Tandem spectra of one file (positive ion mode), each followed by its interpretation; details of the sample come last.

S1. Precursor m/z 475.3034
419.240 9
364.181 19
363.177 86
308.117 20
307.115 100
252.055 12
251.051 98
The ion is C28H44O4P+. A better scan would help confirm this. Much of the strong signal is not assigned to this ion. Elutes at 487 s.

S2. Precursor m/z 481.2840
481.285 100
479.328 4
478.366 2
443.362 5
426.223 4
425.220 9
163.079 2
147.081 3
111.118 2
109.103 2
Best ion formula, uncertain: C32H37N2O2+. A better scan would help confirm this. Elutes at 495 s.

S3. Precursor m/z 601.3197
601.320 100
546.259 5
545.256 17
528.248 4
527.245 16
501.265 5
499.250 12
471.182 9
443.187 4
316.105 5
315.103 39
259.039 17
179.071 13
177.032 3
Best ion formula, uncertain: C28H51NaO10P+. A better scan would help confirm this. Elutes at 495 s.

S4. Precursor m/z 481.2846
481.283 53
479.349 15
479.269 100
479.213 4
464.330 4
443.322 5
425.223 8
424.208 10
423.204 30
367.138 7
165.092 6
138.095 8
Best ion formula, uncertain: C32H37N2O2+. A better scan would help confirm this. Elutes at 498 s.

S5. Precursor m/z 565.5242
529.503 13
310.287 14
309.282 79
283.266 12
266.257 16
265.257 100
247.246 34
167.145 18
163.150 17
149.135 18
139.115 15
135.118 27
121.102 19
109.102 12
The ion is C36H69O4+. Class: Fatty Acyls. Elutes at 514 s.
Peaks:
- 109.102 = C8H13+
- 121.102 = C9H13+
- 135.118 = C10H15+
- 163.150 = C12H19+
- 167.145 = C11H19O+
- 283.266 = C18H35O2+
- 309.282 = C20H37O2+
- 529.503 = C36H65O2+ (loss of 2 H2O)

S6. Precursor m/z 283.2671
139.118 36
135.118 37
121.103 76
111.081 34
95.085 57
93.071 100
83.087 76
Best ion formula, uncertain: C18H35O2+. A better scan would help confirm this. Elutes at 517 s.
Peaks:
- 83.087 = C6H11+
- 93.071 = C7H9+
- 95.085 = C7H11+
- 111.081 = C7H11O+
- 121.103 = C9H13+
- 135.118 = C10H15+

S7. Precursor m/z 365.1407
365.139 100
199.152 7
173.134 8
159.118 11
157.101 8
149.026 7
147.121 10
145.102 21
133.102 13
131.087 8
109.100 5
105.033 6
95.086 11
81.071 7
Best ion formula, uncertain: C22H21O5+. Elutes at 528 s.
Peaks:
- 81.071 = C6H9+
- 95.086 = C7H11+
- 105.033 = C7H5O+
- 109.100 = C8H13+
- 131.087 = C10H11+
- 133.102 = C10H13+
- 145.102 = C11H13+
- 157.101 = C12H13+
- 159.118 = C12H15+
- 365.139 = C22H21O5+ precursor

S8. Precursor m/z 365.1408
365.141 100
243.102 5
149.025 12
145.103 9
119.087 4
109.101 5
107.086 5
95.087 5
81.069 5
Best ion formula, uncertain: C20H22NaO5+. A better scan would help confirm this. Elutes at 530 s.
Peaks:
- 95.087 = C7H11+
- 107.086 = C8H11+
- 109.101 = C8H13+
- 119.087 = C9H11+
- 145.103 = C11H13+
- 149.025 = C8H5O3+

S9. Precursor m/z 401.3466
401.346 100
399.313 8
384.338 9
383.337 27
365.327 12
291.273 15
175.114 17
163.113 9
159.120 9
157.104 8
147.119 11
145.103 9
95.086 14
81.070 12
Ion C27H45O2+, likely [M+H]+ of C27H44O2; structure open. A better scan would help confirm this. Elutes at 536 s.
Structure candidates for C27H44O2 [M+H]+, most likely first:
- 7-Oxocholesterol, CC(C)CCCC(C)C1CCC2C3C(=O)C=C4CC(O)CCC4(C)C3CCC12C: 34%
- alfacalcidol, C=C1C(=CC=C2CCCC3(C)C2CCC3C(C)CCCC(C)C)CC(O)CC1O: 6%
- CC(C)CCCC(C)C1CC(O)C2C3CC=C4CC(=O)CCC4(C)C3CCC12C: 6%
- CC(C)CCCC(C)C1CCC2C3C(=O)C=C4CCCC(O)C4(C)C3CCC12C: 5%
- something else: 49%
Peaks:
- 81.070 = C6H9+
- 95.086 = C7H11+
- 145.103 = C11H13+
- 147.119 = C11H15+
- 163.113 = C11H15O+
- 175.114 = C12H15O+
- 401.346 = C27H45O2+ precursor

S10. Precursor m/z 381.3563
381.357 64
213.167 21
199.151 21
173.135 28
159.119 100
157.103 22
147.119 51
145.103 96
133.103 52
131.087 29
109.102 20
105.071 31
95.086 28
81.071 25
Ion C28H45+, likely [M+H-2H2O]+ of C28H48O2; structure open. Elutes at 539 s.
Peaks:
- 81.071 = C6H9+
- 95.086 = C7H11+
- 105.071 = C8H9+
- 109.102 = C8H13+
- 131.087 = C10H11+
- 133.103 = C10H13+
- 157.103 = C12H13+
- 381.357 = C28H45+ precursor

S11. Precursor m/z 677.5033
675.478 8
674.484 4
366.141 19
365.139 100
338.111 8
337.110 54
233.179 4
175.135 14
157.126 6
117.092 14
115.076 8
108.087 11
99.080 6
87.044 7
Best ion formula, uncertain: C37H70N2NaO7+. A better scan would help confirm this. Elutes at 544 s.

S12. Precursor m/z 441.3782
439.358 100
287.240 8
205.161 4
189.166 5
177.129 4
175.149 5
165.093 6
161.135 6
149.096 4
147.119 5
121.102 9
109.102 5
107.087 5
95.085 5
Best ion formula, uncertain: C30H49O2+. A better scan would help confirm this. Elutes at 545 s.

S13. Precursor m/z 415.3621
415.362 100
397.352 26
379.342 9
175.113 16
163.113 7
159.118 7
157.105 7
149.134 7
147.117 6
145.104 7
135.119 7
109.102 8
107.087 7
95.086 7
Ion C28H47O2+, likely [M+H]+ of C28H46O2; structure open. Elutes at 551 s.

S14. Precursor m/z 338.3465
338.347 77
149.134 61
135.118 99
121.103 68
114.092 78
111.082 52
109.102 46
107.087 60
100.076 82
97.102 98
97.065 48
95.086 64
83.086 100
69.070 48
Ion C22H44NO+, likely [M+H]+ of C22H43NO; structure open. Class: Fatty Acyls. Elutes at 554 s.
Peaks:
- 69.070 = C5H9+
- 83.086 = C6H11+
- 95.086 = C7H11+
- 97.065 = C6H9O+
- 97.102 = C7H13+
- 100.076 = C5H10NO+
- 107.087 = C8H11+
- 109.102 = C8H13+
- 111.082 = C7H11O+
- 114.092 = C6H12NO+
- 121.103 = C9H13+
- 135.118 = C10H15+
- 149.134 = C11H17+

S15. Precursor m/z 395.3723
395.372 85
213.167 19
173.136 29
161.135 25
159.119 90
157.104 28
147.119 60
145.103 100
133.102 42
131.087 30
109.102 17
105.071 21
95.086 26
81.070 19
Best ion formula, uncertain: C29H47+. A better scan would help confirm this. Elutes at 554 s.

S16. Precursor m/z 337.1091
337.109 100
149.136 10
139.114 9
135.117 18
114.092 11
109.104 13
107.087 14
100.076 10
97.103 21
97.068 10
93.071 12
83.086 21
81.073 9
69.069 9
Best ion formula, uncertain: C18H18NaO5+. A better scan would help confirm this. Elutes at 559 s.

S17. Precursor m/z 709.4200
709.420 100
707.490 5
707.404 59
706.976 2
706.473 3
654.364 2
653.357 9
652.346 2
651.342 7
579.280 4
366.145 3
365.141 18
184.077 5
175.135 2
Mass differences fit C4H8 to 653.357. Elutes at 560 s.

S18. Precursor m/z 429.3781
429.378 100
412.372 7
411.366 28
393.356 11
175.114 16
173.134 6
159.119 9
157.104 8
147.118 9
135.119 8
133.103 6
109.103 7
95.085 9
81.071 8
Tentatively CCC(CCC(C)C1CCC2C3C(=O)C=C4CC(O)CCC4(C)C3CCC12C)C(C)C or a related isomer (C29H48O2, [M+H]+). Class: Steroids and steroid derivatives. Elutes at 564 s.
Structure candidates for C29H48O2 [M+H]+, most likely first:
- CCC(CCC(C)C1CCC2C3C(=O)C=C4CC(O)CCC4(C)C3CCC12C)C(C)C: 24%
- 6alpha-hydroxystigmast-4-en-3-one, CCC(CCC(C)C1CCC2C3CC(O)C4=CC(=O)CCC4(C)C3CCC12C)C(C)C: 10%
- CCC(CCC(C)C1CCC2C3C(C=O)=C4CC(O)CCC4(C)C3CCC12C)C(C)C: 5%
- something else: 61%
Peaks:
- 81.071 = C6H9+
- 95.085 = C7H11+
- 109.103 = C8H13+
- 133.103 = C10H13+
- 135.119 = C10H15+
- 147.118 = C11H15+
- 159.119 = C12H15+
- 173.134 = C13H17+
- 175.114 = C12H15O+
- 393.356 = C29H45+ (loss of 2 H2O)
- 411.366 = C29H47O+ (loss of H2O)
- 429.378 = C29H49O2+ precursor

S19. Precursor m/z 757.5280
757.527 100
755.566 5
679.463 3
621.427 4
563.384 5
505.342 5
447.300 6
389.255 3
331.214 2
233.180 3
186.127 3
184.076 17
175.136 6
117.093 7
Best ion formula, uncertain: C42H75N2NaO6P+. Another ion of the same compound would help confirm this. Elutes at 565 s.
Peaks:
- 117.093 = C6H13O2+
- 757.527 = C42H75N2NaO6P+ precursor

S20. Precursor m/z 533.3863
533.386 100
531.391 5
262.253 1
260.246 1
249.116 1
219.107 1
Best ion formula, uncertain: C30H54NaO6+. Another ion of the same compound would help confirm this. Elutes at 566 s.

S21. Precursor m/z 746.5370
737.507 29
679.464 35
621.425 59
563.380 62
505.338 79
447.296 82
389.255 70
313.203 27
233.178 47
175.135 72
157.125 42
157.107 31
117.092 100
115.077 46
No annotation. Elutes at 567 s.

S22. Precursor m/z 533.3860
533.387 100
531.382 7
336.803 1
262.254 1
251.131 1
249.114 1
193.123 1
Best ion formula, uncertain: C30H54NaO6+. Another ion of the same compound would help confirm this. Elutes at 567 s.

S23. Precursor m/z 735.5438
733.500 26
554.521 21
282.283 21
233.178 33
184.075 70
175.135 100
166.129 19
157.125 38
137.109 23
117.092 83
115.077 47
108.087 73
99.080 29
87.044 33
Best ion formula, uncertain: C42H76N2O6P+. A better scan would help confirm this. Elutes at 568 s.
Peaks:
- 87.044 = C4H7O2+
- 99.080 = C6H11O+
- 115.077 = C6H11O2+
- 117.092 = C6H13O2+

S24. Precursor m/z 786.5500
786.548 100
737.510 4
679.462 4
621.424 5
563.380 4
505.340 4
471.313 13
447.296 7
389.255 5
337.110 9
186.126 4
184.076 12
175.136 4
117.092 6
Best ion formula, uncertain: C44H78NNaO7P+. Another ion of the same compound would help confirm this. Elutes at 577 s.
Peaks:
- 117.092 = C6H13O2+
- 184.076 = C12H10NO+
- 786.548 = C44H78NNaO7P+ precursor

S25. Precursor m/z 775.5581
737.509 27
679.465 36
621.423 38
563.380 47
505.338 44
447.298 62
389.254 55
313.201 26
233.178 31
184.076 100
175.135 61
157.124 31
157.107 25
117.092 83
Fragments with one fitting formula: 157.124 C9H17O2+. Elutes at 577 s.

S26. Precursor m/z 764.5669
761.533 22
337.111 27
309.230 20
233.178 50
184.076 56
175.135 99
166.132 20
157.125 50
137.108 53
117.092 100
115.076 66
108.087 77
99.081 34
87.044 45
Tentatively the lipid PC O-36:6 (C44H78NO7P, [M+H]+). A better scan would help confirm this. Elutes at 578 s.
Peaks:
- 87.044 = C4H7O2+
- 99.081 = C6H11O+
- 115.076 = C6H11O2+
- 117.092 = C6H13O2+

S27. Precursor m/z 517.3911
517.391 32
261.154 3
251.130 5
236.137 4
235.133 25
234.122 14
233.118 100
Ion C30H54NaO5+, likely [M+Na]+ of C30H54O5; structure open. A better scan would help confirm this. Elutes at 585 s.
Peaks:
- 251.130 = C14H19O4+
- 517.391 = C30H54NaO5+ precursor

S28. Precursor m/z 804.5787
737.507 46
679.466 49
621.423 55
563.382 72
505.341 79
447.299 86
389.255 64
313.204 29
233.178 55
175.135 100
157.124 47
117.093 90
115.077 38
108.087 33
Fragments with one fitting formula: 157.124 C9H17O2+. Elutes at 591 s.

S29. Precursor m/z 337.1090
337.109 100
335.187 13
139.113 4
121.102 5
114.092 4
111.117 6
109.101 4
Best ion formula, uncertain: C18H18NaO5+. A better scan would help confirm this. Elutes at 591 s.

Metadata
Source: Homo sapiens
MS platform: maXis
Preparation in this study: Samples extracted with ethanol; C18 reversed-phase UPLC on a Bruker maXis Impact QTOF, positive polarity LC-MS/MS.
Material: feces
Method: C18 RP-UPLC maXis Impact positive mode
Clinical group: healthy late preterm infant
